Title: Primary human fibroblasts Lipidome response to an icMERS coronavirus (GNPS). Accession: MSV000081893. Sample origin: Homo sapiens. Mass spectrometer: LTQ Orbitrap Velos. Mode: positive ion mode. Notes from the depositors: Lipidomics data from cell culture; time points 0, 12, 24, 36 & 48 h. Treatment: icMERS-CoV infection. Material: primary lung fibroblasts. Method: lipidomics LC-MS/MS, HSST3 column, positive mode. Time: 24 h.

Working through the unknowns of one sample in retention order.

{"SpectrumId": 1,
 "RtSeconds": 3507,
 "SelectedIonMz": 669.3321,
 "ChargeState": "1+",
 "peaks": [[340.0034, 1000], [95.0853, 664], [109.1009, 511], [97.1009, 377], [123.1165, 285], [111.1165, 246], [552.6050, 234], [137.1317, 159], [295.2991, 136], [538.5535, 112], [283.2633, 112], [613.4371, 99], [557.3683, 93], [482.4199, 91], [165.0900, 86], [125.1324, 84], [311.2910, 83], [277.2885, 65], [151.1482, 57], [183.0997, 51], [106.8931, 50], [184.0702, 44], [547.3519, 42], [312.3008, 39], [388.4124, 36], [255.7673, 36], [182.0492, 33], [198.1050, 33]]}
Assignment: Small ions: 151.1482 C11H19+, 137.1317 C10H17+, 125.1324 C9H17+, 123.1165 C9H15+, 111.1165 C8H15+, 109.1009 C8H13+, 97.1009 C7H13+, 95.0853 C7H11+.

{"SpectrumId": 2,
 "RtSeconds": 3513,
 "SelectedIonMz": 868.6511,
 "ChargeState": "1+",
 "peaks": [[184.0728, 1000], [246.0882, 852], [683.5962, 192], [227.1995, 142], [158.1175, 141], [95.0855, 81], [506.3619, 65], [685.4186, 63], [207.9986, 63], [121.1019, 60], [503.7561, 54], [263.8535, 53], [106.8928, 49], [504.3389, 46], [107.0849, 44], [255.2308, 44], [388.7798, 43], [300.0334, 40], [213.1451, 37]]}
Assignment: Small ions: 158.1175 C8H16NO2+, 121.1019 C9H13+, 95.0855 C7H11+.

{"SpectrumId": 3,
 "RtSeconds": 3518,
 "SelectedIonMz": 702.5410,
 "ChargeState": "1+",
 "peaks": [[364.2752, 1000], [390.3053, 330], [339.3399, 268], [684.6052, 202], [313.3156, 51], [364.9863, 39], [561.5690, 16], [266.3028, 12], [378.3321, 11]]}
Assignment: Tentatively the lipid PE 34:0 (C39H78NO8P, [M+H-H2O]+). Confidence 0.55.

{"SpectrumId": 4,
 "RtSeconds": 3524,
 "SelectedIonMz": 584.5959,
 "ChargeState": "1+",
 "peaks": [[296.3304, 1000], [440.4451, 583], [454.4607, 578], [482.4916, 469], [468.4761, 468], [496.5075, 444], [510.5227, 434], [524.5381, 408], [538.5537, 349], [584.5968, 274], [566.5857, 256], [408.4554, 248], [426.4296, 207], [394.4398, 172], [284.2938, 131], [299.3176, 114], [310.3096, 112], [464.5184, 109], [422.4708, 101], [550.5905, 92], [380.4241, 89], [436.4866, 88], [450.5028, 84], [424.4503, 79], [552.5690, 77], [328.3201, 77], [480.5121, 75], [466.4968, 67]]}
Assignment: Best ion formula, uncertain: C37H78NO3+. Confidence 0.64.
Assigned peaks: 284.2938 = C18H38NO+; 296.3304 = C20H42N+; 310.3096 = C20H40NO+; 328.3201 = C20H42NO2+; 380.4241 = C26H54N+; 394.4398 = C27H56N+ loss of C10H22O3; 408.4554 = C28H58N+ loss of C9H20O3; 422.4708 = C29H60N+ loss of C8H18O3; 424.4503 = C28H58NO+ loss of C9H20O2; 426.4296 = C27H56NO2+ loss of C10H22O; 436.4866 = C30H62N+ loss of C7H16O3; 440.4451 = C28H58NO2+ loss of C9H20O; 450.5028 = C31H64N+ loss of C6H14O3; 454.4607 = C29H60NO2+ loss of C8H18O; 464.5184 = C32H66N+ loss of C5H12O3; 466.4968 = C31H64NO+ loss of C6H14O2; 468.4761 = C30H62NO2+ loss of C7H16O; 480.5121 = C32H66NO+ loss of C5H12O2; 482.4916 = C31H64NO2+ loss of C6H14O; 496.5075 = C32H66NO2+ loss of C5H12O; 510.5227 = C33H68NO2+ loss of C4H10O; 524.5381 = C34H70NO2+ loss of C3H8O; 538.5537 = C35H72NO2+ loss of C2H6O; 552.5690 = C36H74NO2+ loss of CH4O; 566.5857 = C37H76NO2+ loss of H2O; 584.5968 = C37H78NO3+ precursor

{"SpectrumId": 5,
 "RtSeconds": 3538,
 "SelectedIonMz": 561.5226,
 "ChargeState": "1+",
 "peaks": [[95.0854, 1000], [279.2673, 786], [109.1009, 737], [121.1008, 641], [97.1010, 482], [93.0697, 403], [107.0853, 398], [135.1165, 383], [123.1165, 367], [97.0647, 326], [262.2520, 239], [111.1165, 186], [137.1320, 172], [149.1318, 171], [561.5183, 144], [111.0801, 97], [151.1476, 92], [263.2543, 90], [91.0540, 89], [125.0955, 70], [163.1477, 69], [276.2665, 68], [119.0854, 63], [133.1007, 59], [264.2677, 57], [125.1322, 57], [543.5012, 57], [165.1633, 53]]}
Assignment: Ion C37H69O3+, likely [M+H]+ of C37H68O3; structure open. Confidence 0.80.
Assigned peaks: 91.0540 = C7H7+; 93.0697 = C7H9+; 95.0854 = C7H11+; 97.0647 = C6H9O+; 97.1010 = C7H13+; 107.0853 = C8H11+; 109.1009 = C8H13+; 111.0801 = C7H11O+; 111.1165 = C8H15+; 119.0854 = C9H11+; 121.1008 = C9H13+; 123.1165 = C9H15+; 125.0955 = C8H13O+; 125.1322 = C9H17+; 133.1007 = C10H13+; 135.1165 = C10H15+; 137.1320 = C10H17+; 149.1318 = C11H17+; 151.1476 = C11H19+; 163.1477 = C12H19+; 165.1633 = C12H21+; 279.2673 = C19H35O+; 561.5183 = C37H69O3+ precursor

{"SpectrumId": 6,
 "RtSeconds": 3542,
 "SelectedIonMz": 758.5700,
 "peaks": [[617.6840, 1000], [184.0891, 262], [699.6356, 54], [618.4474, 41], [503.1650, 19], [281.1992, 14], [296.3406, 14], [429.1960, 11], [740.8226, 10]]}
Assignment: Best ion formula, uncertain: C42H81NO8P+. This scan alone may not settle the call. Much of the strong signal is not assigned to this ion.

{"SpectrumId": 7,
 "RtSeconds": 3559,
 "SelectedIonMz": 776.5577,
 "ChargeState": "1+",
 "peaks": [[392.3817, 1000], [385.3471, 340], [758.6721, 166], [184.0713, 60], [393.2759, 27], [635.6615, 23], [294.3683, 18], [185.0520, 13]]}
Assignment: Best ion formula, uncertain: C45H79NO7P+. Much of the strong signal is not assigned to this ion.

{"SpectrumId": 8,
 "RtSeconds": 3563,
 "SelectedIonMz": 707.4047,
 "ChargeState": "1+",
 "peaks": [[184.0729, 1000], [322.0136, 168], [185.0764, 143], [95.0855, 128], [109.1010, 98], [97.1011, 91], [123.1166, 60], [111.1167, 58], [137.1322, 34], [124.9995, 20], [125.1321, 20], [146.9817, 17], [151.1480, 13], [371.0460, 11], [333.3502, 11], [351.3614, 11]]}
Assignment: Small ions: 123.1166 C9H15+, 111.1167 C8H15+, 109.1010 C8H13+, 97.1011 C7H13+, 95.0855 C7H11+.

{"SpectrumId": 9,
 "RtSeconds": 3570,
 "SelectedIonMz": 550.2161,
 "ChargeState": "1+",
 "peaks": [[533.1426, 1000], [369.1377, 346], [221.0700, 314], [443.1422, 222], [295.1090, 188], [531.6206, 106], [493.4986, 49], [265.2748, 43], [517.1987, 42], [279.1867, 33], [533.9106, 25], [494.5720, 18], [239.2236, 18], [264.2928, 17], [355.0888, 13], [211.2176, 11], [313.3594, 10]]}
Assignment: Likely siloxane background ion. This scan alone may not settle the call. Confidence 0.93.

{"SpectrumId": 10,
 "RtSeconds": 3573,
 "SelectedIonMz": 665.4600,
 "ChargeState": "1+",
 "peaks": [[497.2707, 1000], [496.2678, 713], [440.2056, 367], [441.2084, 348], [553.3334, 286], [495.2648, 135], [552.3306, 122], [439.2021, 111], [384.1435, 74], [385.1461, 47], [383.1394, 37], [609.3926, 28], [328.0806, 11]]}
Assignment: Best ion formula, uncertain: C42H64O4P+. The selected precursor is its M+2 isotope peak.

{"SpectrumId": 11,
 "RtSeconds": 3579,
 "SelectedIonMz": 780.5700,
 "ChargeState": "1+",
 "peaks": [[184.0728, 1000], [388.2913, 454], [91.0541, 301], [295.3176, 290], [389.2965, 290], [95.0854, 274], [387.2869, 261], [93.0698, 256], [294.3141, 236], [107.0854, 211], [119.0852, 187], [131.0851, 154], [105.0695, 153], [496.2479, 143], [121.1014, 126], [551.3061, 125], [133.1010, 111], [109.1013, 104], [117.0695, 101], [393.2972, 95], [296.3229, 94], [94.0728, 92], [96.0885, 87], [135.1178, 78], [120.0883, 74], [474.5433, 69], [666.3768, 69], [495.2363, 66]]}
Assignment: Small ions: 133.1010 C10H13+, 131.0851 C10H11+, 121.1014 C9H13+, 119.0852 C9H11+, 117.0695 C9H9+, 109.1013 C8H13+, 107.0854 C8H11+, 105.0695 C8H9+, 95.0854 C7H11+, 93.0698 C7H9+, 91.0541 C7H7+. Commonly read as 91.0541 (benzyl or tropylium), though other structures fit.

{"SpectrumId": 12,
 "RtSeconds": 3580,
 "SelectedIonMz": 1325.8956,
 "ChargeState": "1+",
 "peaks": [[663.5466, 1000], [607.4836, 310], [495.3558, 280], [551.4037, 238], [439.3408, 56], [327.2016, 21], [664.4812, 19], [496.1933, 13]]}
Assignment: Best ion formula, uncertain: C84H127O8P2+. Another ion of the same compound would help confirm this. Much of the strong signal is not assigned to this ion.

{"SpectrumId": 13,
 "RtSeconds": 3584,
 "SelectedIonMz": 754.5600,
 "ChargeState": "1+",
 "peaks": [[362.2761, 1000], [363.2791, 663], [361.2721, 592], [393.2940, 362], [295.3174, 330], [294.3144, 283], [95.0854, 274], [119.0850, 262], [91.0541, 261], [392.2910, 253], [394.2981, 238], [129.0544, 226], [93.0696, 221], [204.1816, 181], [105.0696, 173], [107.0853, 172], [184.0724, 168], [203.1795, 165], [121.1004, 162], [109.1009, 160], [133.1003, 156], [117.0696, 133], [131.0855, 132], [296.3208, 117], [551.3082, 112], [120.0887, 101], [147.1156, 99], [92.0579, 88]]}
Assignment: Small ions: 133.1003 C10H13+, 131.0855 C10H11+, 121.1004 C9H13+, 119.0850 C9H11+, 117.0696 C9H9+, 109.1009 C8H13+, 107.0853 C8H11+, 105.0696 C8H9+, 95.0854 C7H11+, 93.0696 C7H9+, 91.0541 C7H7+. Commonly read as 91.0541 (benzyl or tropylium), though other structures fit.

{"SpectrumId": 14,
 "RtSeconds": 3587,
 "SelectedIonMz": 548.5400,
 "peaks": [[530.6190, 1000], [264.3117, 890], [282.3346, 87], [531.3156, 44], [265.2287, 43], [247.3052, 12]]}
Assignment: The ion is C36H70NO2+. This scan alone may not settle the call. Much of the strong signal is not assigned to this ion.

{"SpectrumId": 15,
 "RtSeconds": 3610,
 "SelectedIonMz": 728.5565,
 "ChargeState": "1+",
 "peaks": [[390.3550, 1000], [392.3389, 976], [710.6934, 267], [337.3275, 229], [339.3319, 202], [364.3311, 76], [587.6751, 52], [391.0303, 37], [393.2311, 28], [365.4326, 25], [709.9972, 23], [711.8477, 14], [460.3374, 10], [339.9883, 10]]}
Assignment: Ion C41H79NO7P+, likely [M+H]+ of C41H78NO7P; structure open. Class: Glycerophospholipids. This scan alone may not settle the call. Confidence 0.93.
Assigned peaks: 390.3550 = C22H48NO4+

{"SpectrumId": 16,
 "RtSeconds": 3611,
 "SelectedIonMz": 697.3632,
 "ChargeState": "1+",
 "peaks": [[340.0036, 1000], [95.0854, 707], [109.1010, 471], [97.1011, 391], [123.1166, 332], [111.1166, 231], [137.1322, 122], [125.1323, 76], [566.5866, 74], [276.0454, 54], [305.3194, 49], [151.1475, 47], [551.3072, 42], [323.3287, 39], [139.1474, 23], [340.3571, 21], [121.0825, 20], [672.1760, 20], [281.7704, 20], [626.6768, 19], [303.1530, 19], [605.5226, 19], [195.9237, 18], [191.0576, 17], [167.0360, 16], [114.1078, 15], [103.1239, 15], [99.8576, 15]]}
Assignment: Small ions: 137.1322 C10H17+, 125.1323 C9H17+, 123.1166 C9H15+, 111.1166 C8H15+, 109.1010 C8H13+, 97.1011 C7H13+, 95.0854 C7H11+.

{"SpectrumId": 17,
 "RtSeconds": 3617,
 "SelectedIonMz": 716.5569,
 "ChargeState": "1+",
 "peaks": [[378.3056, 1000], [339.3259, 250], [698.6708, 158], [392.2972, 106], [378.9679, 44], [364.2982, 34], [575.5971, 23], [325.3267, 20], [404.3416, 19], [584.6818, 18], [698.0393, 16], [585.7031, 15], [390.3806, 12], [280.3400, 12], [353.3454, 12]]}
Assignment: The ion is C40H79NO7P+. Class: Glycerophospholipids. This scan alone may not settle the call. Confidence 0.98.
Assigned peaks: 339.3259 = C22H43O2+

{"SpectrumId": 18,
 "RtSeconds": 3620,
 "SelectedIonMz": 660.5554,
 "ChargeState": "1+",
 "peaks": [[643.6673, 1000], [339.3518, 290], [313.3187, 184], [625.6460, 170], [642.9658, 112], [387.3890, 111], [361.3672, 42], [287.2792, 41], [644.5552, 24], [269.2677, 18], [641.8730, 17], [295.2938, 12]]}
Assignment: The ion is C41H74NO5+. This scan alone may not settle the call. Much of the strong signal is not assigned to this ion.

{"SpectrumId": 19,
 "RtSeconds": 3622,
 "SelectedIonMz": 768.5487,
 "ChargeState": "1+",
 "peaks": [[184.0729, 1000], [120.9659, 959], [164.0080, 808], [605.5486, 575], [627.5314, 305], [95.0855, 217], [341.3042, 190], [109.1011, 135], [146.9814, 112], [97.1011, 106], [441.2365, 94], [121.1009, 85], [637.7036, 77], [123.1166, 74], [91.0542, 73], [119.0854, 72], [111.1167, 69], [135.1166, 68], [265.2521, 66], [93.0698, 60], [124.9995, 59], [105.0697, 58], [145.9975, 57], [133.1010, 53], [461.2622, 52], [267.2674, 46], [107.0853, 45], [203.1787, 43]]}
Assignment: Neutral losses: C2H8NO4P to 627.5314. Small ions: 135.1166 C10H15+, 133.1010 C10H13+, 123.1166 C9H15+, 121.1009 C9H13+, 119.0854 C9H11+, 111.1167 C8H15+, 109.1011 C8H13+, 105.0697 C8H9+, 97.1011 C7H13+, 95.0855 C7H11+, 93.0698 C7H9+, 91.0542 C7H7+.
